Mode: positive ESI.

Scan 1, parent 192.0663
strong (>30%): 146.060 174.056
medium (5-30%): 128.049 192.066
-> Likely (2-oxo-2,3-dihydro-1H-indol-3-yl)acetic acid, O=C(O)CC1C(O)=Nc2ccccc21 (C10H9NO3, [M+H]+). Class: Indoles and derivatives. Eluted at 128 s.
Peak assignments: 192.066 = C10H10NO3+ (precursor) | 174.056 = C10H8NO2+ (H2O lost) | 146.060 = C9H8NO+ (CH2O2 lost) | 128.049 = C9H6N+ (CH2O2 + H2O lost)
Chance of each structure for C10H9NO3 [M+H]+: (2-oxo-2,3-dihydro-1H-indol-3-yl)acetic acid, O=C(O)CC1C(O)=Nc2ccccc21, p=0.78 | 4-hydroxy-1,2-dihydroquinoline-2-carboxylic acid, O=C(O)C1C=C(O)c2ccccc2N1, p=0.03 | not listed, p=0.19

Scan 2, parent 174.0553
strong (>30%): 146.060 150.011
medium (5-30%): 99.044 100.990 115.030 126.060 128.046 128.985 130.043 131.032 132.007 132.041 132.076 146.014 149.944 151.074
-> Composition C10H8NO2+; not identified further. A better scan would help confirm this. Eluted at 126 s.
Peak assignments: 146.060 = C9H8NO+ (CO lost)
Chance of each structure: (2-oxo-2,3-dihydro-1H-indol-3-yl)acetic acid, O=C(O)CC1C(O)=Nc2ccccc21 as [M+H-H2O]+, p=0.07 | 2-quinolinecarboxylic acid, O=C(O)c1ccc2ccccc2n1 as [M+H]+, p=0.04 | N-Phenylmaleimide, O=C1C=CC(=O)N1c1ccccc1 as [M+H]+, p=0.03 | 4-iminonaphthalene-1,2-dione, N=C1CC(=O)C(=O)c2ccccc21 as [M+H]+, p=0.03 | not listed, p=0.83

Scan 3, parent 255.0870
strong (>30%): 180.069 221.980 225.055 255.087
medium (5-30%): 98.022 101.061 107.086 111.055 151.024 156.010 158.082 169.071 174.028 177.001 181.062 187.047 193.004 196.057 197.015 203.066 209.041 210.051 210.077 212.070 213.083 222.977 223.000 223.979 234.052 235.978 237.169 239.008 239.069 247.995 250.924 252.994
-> Low-mass fragments fit 111.055 C5H7N2O+, 107.086 C8H11+. Eluted at 134 s.

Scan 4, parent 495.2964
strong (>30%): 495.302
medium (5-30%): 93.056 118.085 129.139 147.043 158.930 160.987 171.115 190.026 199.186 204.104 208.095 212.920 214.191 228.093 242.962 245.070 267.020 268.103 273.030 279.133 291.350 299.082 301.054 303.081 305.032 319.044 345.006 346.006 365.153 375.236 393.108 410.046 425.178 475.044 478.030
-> Low-mass fragments fit 129.139 C7H17N2+, 93.056 C3H9O3+. Eluted at 133 s.

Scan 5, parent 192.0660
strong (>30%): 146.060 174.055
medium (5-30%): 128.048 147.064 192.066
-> Likely (2-oxo-2,3-dihydro-1H-indol-3-yl)acetic acid, O=C(O)CC1C(O)=Nc2ccccc21 (C10H9NO3, [M+H]+). Eluted at 127 s.
Peak assignments: 192.066 = C10H10NO3+ (precursor) | 174.055 = C10H8NO2+ (H2O lost) | 146.060 = C9H8NO+ (CH2O2 lost)
Chance of each structure for C10H9NO3 [M+H]+: (2-oxo-2,3-dihydro-1H-indol-3-yl)acetic acid, O=C(O)CC1C(O)=Nc2ccccc21, p=0.78 | 4-hydroxy-1,2-dihydroquinoline-2-carboxylic acid, O=C(O)C1C=C(O)c2ccccc2N1, p=0.03 | not listed, p=0.19

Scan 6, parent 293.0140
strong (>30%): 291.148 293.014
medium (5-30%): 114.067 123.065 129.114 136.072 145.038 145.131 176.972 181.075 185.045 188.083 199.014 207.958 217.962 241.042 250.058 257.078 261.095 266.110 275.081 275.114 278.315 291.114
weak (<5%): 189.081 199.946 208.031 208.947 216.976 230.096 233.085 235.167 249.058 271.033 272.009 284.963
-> Ion formula probably C9H10N4NaO2S2+. A better scan would help confirm this. Eluted at 130 s.

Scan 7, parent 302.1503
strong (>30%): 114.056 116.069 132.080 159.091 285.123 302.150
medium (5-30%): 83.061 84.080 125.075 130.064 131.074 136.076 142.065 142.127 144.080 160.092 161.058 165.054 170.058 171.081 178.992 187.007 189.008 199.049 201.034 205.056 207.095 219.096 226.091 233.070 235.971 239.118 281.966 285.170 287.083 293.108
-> [M+H]+ of C16H19N3O3; a weak lead is trp-pro, NC(Cc1c[nH]c2ccccc12)C(=O)N1CCCC1C(=O)O or something close to it. Class: Carboxylic acids and derivatives. Eluted at 138 s.
Peak assignments: 302.150 = C16H20N3O3+ (precursor) | 285.123 = C16H17N2O3+ (NH3 lost) | 239.118 = C15H15N2O+ (CH5NO2 lost) | 171.081 = C12H11O+ | 161.058 = C8H7N3O+• | 159.091 = C10H11N2+ | 144.080 = C10H10N+ | 142.065 = C10H8N+ | 136.076 = C8H10NO+ | 132.080 = C9H10N+ | 131.074 = C9H9N+• | 114.056 = C5H8NO2+ | 84.080 = C5H10N+ | 83.061 = C4H7N2+
Chance of each structure for C16H19N3O3 [M+H]+: trp-pro, NC(Cc1c[nH]c2ccccc12)C(=O)N1CCCC1C(=O)O, p=0.61 | NC(Cc1cc2ccccc2[nH]1)C(=O)N1CCCC1C(=O)O, p=0.07 | not listed, p=0.32

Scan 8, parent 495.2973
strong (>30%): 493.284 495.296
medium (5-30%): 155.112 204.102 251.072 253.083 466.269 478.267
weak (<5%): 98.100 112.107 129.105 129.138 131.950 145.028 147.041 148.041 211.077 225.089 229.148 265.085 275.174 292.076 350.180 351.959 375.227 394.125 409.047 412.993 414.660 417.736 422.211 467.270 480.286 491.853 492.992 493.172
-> Composition C28H39N4O4+; not identified further. A better scan would help confirm this. Eluted at 136 s.

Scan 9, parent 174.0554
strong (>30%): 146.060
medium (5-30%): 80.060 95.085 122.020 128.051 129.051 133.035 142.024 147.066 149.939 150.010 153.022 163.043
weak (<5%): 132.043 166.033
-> Composition C10H8NO2+; not identified further. A better scan would help confirm this. Eluted at 127 s.
Peak assignments: 146.060 = C9H8NO+ (CO lost)
Chance of each structure: (2-oxo-2,3-dihydro-1H-indol-3-yl)acetic acid, O=C(O)CC1C(O)=Nc2ccccc21 as [M+H-H2O]+, p=0.23 | N-Phenylmaleimide, O=C1C=CC(=O)N1c1ccccc1 as [M+H]+, p=0.04 | not listed, p=0.73

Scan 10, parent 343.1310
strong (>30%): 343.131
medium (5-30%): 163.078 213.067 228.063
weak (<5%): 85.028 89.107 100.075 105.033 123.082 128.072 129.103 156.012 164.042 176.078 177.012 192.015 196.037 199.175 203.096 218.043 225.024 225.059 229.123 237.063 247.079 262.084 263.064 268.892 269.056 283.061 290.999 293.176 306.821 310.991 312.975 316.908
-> Ion formula probably C18H19N2O5+. A better scan would help confirm this. Eluted at 134 s.

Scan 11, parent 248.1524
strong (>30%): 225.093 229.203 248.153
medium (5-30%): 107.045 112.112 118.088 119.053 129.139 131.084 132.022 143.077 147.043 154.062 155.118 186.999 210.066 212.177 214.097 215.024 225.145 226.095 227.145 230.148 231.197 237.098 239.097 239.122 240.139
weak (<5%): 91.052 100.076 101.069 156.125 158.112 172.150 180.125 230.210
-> Low-mass fragments fit 129.139 C7H17N2+, 112.112 C7H14N+, 100.076 C5H10NO+. Eluted at 139 s.

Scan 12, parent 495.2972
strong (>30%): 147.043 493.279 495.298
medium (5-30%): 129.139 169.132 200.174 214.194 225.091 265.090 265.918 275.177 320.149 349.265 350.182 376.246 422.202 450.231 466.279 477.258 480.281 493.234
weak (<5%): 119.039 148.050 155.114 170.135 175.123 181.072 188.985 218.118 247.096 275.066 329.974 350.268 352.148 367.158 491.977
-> Likely formula C28H38N4O4 ([M+H]+, ion C28H39N4O4+). Class: Macrolactams. A better scan would help confirm this. Eluted at 136 s.
Peak assignments: 495.298 = C28H39N4O4+ (precursor) | 376.246 = C20H32N4O3+• | 349.265 = C24H33N2+ | 275.177 = C16H23N2O2+ | 265.090 = C20H11N+• | 247.096 = C14H15O4+ | 225.091 = C15H13O2+ | 218.118 = C13H16NO2+ | 181.072 = C7H9N4O2+ | 175.123 = C11H15N2+ | 148.050 = C7H6N3O+ | 147.043 = C9H7O2+ | 129.139 = C7H17N2+
Chance of each structure for C28H38N4O4 [M+H]+: O=C1CC(c2ccc(O)cc2)NCCCNCCCCN(C(=O)C=Cc2ccc(O)cc2)CCCN1, p=0.08 | O=C1CC2NCCCNCCCCN(CCCN1)C(=O)CCc1ccc(O)c(c1)Oc1ccc2cc1 (in silico), p=0.08 | not listed, p=0.84

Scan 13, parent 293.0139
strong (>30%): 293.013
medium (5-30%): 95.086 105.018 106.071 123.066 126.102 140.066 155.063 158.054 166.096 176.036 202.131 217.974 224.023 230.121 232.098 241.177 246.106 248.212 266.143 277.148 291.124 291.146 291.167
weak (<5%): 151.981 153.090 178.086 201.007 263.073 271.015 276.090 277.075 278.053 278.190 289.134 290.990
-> Ion formula probably C9H10N4NaO2S2+. A better scan would help confirm this. Eluted at 131 s.

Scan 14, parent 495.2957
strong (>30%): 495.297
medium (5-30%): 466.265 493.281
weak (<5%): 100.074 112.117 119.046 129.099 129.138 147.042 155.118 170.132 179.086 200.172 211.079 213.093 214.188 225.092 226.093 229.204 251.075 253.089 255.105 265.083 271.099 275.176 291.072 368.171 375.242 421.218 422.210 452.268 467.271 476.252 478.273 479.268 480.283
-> Likely formula C28H38N4O4 ([M+H]+, ion C28H39N4O4+). Eluted at 138 s.

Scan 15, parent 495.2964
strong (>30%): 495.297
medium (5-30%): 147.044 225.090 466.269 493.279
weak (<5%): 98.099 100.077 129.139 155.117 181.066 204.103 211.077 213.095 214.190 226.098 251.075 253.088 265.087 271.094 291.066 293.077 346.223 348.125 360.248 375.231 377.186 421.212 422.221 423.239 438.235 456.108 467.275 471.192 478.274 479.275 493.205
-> Likely formula C28H38N4O4 ([M+H]+, ion C28H39N4O4+). Eluted at 137 s.

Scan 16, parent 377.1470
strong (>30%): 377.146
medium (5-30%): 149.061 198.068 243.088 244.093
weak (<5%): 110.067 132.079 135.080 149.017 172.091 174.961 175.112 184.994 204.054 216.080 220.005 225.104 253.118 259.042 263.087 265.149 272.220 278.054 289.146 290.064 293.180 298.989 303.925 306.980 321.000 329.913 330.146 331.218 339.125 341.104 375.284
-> Tentatively Riboflavin, Cc1cc2nc3c(=O)[nH]c(=O)nc-3n(CC(O)C(O)C(O)CO)c2cc1C (C17H20N4O6, [M+H]+). Class: Pteridines and derivatives. Eluted at 135 s.
Peak assignments: 377.146 = C17H21N4O6+ (precursor) | 253.118 = C12H17N2O4+ | 225.104 = C14H13N2O+ | 216.080 = C16H10N+ | 184.994 = C4HN4O5+ | 175.112 = C12H15O+ | 149.061 = C9H9O2+ | 135.080 = C9H11O+
Chance of each structure for C17H20N4O6 [M+H]+: Riboflavin, Cc1cc2nc3c(=O)[nH]c(=O)nc-3n(CC(O)C(O)C(O)CO)c2cc1C, p=0.56 | Cc1ccc2c(nc3c(=O)[nH]c(=O)nc-3n2CC(O)C(O)C(O)CO)c1C, p=0.07 | not listed, p=0.37

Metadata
Organism: Homo sapiens
Acquired on: impact
Sample metadata: method: C18 reverse phase, ESI positive, Maxis Impact HD; time: day 18; clinical group: healthy; material: feces; extract: ethanol-water (9:1)
Data set: Malawi Legume Study
Keywords: Stool, metabolomics
